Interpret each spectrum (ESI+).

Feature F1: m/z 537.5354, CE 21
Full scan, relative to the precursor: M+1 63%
177.1122 ... 3,
281.2945 ... 28 [C18H37N2+],
282.2791 ... 45 [C18H36NO+],
299.3058 ... 36 [C18H39N2O+],
417.7950 ... 3,
537.5350 ... 100 [precursor]
-> Tentatively N-[2-(hexadecanoylamino)ethyl]hexadecanamide, CCCCCCCCCCCCCCCC(=O)NCCNC(=O)CCCCCCCCCCCCCCC or a related isomer (C34H68N2O2, [M+H]+). Confidence 0.51. Elutes at 20.3 min.
Structure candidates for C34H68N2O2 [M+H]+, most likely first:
  N-[2-(hexadecanoylamino)ethyl]hexadecanamide, CCCCCCCCCCCCCCCC(=O)NCCNC(=O)CCCCCCCCCCCCCCC, p=40%
  not listed, p=60%

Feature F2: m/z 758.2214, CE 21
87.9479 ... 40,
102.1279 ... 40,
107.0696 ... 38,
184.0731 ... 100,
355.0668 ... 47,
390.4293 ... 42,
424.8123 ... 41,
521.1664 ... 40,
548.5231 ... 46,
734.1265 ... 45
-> Likely siloxane background ion. A better scan would help confirm this. Confidence 0.93. Elutes at 20.3 min.

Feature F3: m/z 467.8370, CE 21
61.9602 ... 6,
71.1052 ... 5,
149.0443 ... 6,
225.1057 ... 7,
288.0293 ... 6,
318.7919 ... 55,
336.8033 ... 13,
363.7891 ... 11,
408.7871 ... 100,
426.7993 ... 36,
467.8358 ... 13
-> Likely inorganic or metal-containing ion. Confidence 0.80. The spectrum may be mixed. Elutes at 20.3 min.

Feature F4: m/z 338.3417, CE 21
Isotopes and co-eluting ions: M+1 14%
97.1011 ... 1 [C7H13+],
256.2635 ... 8 [C16H34NO+ (C6H10 lost)],
303.3048 ... 1 [C22H39+ (H2O + NH3 lost)],
321.3153 ... 2 [C22H41O+ (NH3 lost)],
338.3417 ... 100 [precursor]
-> Ion C22H44NO+, likely [M+H]+ of C22H43NO; structure open. Confidence 0.75. Elutes at 20.2 min.
Structure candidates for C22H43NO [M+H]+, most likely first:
  N-cyclohexylhexadecanamide, CCCCCCCCCCCCCCCC(=O)NC1CCCCC1, p=11%
  not listed, p=89%

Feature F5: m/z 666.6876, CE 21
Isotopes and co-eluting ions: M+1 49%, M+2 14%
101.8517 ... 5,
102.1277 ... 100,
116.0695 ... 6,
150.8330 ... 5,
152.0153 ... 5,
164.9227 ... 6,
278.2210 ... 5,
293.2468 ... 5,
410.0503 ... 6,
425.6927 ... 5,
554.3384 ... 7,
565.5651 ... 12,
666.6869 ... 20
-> Candidate ion formulas, none certain: C42H88N3O2+ (score 0.24, explains 42%). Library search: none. Elutes at 20.3 min.

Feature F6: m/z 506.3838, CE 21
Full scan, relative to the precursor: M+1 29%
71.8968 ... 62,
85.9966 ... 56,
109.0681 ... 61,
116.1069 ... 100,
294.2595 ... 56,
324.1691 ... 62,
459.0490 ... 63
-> Best ion formula, uncertain: C30H52NO5+. Some main peaks are unassigned, so the spectrum may be mixed. Elutes at 20.2 min.

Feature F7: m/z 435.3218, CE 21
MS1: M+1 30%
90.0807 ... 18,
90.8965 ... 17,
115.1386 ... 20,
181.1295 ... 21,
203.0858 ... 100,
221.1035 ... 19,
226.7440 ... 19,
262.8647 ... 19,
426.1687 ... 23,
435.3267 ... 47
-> Candidate ion formulas, none certain: C25H43N2O4+ (score 0.17, explains 22%). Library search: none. Elutes at 20.3 min.

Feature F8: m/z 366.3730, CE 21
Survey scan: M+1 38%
52.9949 ... 1,
54.9187 ... 1,
185.7918 ... 1,
211.8823 ... 1,
284.2949 ... 9 [C18H38NO+ (C6H10 lost)],
353.8909 ... 1,
366.3730 ... 100 [precursor]
-> Best ion formula, uncertain: C24H48NO+. Confidence 0.74. Elutes at 20.3 min.
Structure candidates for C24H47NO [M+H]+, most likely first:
  N-cyclohexyloctadecanamide, CCCCCCCCCCCCCCCCCC(=O)NC1CCCCC1, p=14%
  not listed, p=86%

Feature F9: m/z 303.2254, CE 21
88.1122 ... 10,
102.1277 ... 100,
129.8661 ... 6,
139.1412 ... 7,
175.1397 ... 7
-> No confident formula. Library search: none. Elutes at 20.2 min.

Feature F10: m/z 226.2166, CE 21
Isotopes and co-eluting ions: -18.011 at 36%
51.8947 ... 2,
86.0965 ... 4 [C5H12N+],
100.0811 ... 2,
100.1121 ... 4 [C6H14N+],
101.1156 ... 2,
102.1277 ... 3 [C6H16N+],
103.1310 ... 3,
126.1276 ... 8 [C8H16N+],
136.9177 ... 2,
141.8722 ... 3,
154.1591 ... 4 [C10H20N+ (C4H8O lost)],
166.1591 ... 3 [C11H20N+ (C3H8O lost)],
183.9832 ... 2,
215.9206 ... 2,
226.2166 ... 100 [precursor]
-> Best ion formula, uncertain: C14H28NO+. Confidence 0.84. Elutes at 20.2 min.

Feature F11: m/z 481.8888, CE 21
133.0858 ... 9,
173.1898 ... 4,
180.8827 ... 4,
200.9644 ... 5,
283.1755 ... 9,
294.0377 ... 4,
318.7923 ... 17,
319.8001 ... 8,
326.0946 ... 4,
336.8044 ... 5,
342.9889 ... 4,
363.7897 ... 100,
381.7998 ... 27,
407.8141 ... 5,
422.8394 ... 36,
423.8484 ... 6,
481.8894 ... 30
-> Likely inorganic or metal-containing ion. Confidence 0.80. The spectrum may be mixed. Elutes at 20.3 min.

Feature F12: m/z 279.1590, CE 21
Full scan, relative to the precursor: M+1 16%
57.0699 ... 6 [C4H9+],
71.0856 ... 7 [C5H11+],
149.0232 ... 100 [C8H5O3+],
167.0338 ... 39 [C8H7O4+],
279.1589 ... 7 [precursor]
-> [M+H]+ of C16H22O4; best candidate, uncertain: MEHP, CCCCC(CC)COC(=O)c1ccccc1C(=O)O. Class: Benzene and substituted derivatives. Confidence 0.67. Elutes at 20.3 min.
Structure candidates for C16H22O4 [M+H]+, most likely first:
  MEHP, CCCCC(CC)COC(=O)c1ccccc1C(=O)O, p=67%
  Octyl hydrogen phthalate, CCCCCCCCOC(=O)c1ccccc1C(=O)O, p=4%
  not listed, p=29%

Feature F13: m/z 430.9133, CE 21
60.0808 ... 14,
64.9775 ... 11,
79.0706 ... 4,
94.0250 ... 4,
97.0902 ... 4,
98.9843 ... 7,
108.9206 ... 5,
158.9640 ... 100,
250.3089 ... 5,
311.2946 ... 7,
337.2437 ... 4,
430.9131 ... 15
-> Likely inorganic or metal-containing ion. A better scan would help confirm this. Confidence 0.78. The spectrum may be mixed. Elutes at 20.3 min.

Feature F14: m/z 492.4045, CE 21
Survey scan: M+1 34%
85.1013 ... 4 [C6H13+],
102.1277 ... 100 [C6H16N+],
492.4043 ... 8 [precursor]
-> [M+H]+ of C30H53NO4; best candidate, uncertain: CCCCCCNC(=O)CCC(C)C1CCC2C3C(O)CC4CC(O)CCC4(C)C3CC(O)C12C. Confidence 0.51. Elutes at 20.3 min.
Structure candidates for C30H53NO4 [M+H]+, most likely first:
  CCCCCCNC(=O)CCC(C)C1CCC2C3C(O)CC4CC(O)CCC4(C)C3CC(O)C12C, p=51%
  CCCCCCNC(=O)CCC(C)C1CCC2C3C(O)C(O)C4CC(O)CCC4(C)C3CCC12C (in silico), p=4%
  not listed, p=45%

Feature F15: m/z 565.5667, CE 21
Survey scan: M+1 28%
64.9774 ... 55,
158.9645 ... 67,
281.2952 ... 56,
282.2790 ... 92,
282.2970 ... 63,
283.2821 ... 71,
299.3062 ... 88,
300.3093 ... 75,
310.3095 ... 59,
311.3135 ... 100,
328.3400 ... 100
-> Ion formula C36H73N2O2+; adduct and structure open. Some main peaks are unassigned, so the spectrum may be mixed. Elutes at 20.3 min.

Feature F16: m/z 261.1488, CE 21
64.0311 ... 49 [C5H4+•],
64.9923 ... 55,
94.0237 ... 58,
149.0237 ... 100 [C8H5O3+]
-> Best ion formula, uncertain: C16H21O3+. Class: Benzene and substituted derivatives. A better scan would help confirm this. Confidence 0.75. Elutes at 20.3 min.
Structure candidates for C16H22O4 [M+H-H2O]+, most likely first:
  Dibutyl phthalate, CCCCOC(=O)c1ccccc1C(=O)OCCCC, p=19%
  not listed, p=81%

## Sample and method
Source: Homo sapiens; human cytomegalovirus
MS platform: Thermo Orbitrap Exploris 240
Preparation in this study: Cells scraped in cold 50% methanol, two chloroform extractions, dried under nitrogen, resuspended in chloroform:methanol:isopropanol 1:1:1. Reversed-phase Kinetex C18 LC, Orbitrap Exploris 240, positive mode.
Sample: treatment: HCMV infection with vehicle (water); time: 72 hours post infection; material: cultured primary fibroblast cells; method: positive mode, reversed phase C18; strain: primary human foreskin fibroblasts (HFF)
Title: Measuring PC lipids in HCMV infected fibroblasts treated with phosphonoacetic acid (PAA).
